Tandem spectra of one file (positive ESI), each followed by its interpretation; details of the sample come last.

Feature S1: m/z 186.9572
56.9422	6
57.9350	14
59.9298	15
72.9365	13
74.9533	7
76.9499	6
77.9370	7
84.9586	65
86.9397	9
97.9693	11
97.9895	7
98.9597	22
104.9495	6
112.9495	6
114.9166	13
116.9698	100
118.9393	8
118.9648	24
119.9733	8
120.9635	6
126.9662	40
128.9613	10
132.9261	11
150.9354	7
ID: Likely inorganic or metal-containing ion. Eluted at 13.4 min.

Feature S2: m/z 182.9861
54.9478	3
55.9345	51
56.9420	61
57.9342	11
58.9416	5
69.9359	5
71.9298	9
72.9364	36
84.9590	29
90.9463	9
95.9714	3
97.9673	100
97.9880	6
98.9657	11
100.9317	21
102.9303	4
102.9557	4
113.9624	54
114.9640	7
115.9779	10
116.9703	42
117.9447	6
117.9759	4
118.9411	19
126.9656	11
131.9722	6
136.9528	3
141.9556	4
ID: Likely inorganic or metal-containing ion. Eluted at 13.5 min.

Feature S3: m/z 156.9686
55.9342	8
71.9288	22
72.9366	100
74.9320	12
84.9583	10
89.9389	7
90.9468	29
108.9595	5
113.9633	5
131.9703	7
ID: Likely inorganic or metal-containing ion. Eluted at 13.5 min.

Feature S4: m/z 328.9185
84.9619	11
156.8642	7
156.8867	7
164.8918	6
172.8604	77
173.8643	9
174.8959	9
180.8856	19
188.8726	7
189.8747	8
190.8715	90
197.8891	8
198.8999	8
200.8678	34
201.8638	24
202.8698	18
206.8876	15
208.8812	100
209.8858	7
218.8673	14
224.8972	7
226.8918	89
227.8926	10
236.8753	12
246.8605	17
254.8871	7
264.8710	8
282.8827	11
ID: Likely inorganic or metal-containing ion. Eluted at 13.5 min.

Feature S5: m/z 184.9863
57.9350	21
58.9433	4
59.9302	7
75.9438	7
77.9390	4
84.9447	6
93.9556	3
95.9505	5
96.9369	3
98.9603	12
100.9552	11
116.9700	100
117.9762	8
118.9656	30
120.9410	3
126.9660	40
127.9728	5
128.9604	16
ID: Likely inorganic or metal-containing ion. Eluted at 13.3 min.

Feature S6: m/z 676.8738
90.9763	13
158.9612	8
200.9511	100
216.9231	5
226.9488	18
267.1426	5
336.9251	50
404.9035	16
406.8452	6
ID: Likely inorganic or metal-containing ion. Eluted at 13.2 min.

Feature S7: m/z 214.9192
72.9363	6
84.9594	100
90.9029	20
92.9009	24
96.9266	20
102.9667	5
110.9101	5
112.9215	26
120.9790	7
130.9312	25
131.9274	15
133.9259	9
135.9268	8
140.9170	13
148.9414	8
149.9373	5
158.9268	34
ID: Likely inorganic or metal-containing ion. Eluted at 13.4 min.

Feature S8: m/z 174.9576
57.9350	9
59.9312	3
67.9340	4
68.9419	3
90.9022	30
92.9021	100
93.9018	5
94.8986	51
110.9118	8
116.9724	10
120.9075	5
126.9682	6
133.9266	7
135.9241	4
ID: Likely inorganic or metal-containing ion. Eluted at 13.3 min.

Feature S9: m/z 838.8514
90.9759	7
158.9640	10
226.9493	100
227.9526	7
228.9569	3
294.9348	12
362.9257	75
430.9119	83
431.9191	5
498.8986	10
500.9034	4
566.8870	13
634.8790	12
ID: Likely salt cluster ion: C12H8O20F6Na11+. Eluted at 13.2 min.

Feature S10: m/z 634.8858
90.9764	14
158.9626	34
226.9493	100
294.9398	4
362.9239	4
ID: Likely inorganic or metal-containing ion. Eluted at 13.2 min.

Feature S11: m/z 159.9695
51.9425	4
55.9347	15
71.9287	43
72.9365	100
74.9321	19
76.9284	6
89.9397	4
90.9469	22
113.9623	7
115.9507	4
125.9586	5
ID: Likely inorganic or metal-containing ion. Eluted at 13.6 min.

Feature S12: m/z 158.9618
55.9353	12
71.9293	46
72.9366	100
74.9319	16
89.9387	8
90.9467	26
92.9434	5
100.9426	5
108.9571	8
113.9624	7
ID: Likely inorganic or metal-containing ion. Eluted at 13.8 min.

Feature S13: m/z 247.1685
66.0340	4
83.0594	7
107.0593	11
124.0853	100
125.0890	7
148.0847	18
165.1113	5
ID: Ion formula probably C12H19N6+. Eluted at 13.1 min.
Assigned peaks: 66.0340: C4H4N+ (loss of C8H15N5); 83.0594: C4H7N2+ (loss of C8H12N4); 107.0593: C6H7N2+ (loss of C6H12N4); 124.0853: C6H10N3+ (loss of C6H9N3)

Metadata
Source: Homo sapiens
Acquired on: maXis
Study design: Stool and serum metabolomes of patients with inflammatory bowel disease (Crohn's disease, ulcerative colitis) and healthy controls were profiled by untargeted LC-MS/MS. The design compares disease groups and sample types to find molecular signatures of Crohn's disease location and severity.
Clinical group: Crohn's disease
Material: feces
Title: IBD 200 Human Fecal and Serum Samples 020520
Keywords: human, fecal, IBD
Repository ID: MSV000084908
